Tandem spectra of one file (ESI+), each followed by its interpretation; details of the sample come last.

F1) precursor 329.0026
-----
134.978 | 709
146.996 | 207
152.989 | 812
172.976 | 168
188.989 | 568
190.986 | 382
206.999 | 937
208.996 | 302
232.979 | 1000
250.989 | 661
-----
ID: Reads as calcium adduct ion (CaC14H11NO4S+). Confidence 0.58. RT 1.1 min.

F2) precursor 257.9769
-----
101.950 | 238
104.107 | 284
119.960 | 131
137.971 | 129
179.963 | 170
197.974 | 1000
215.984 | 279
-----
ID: Reads as inorganic or metal-containing ion. Confidence 0.80. RT 1.1 min.

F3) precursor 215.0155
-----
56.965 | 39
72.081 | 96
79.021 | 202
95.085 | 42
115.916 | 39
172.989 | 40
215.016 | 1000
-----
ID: Ion formula probably C6H8NaO7+. This ion alone may not settle the call. RT 1.1 min.

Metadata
Organism: Nicotiana benthamiana
MS platform: Q Exactive
Preparation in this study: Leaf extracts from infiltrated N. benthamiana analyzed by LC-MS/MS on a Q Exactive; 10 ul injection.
Treatment: cinnamic acid-d6 injection
Material: leaf
Genotype: expressing PmSPS1 and PmSPS2
Title: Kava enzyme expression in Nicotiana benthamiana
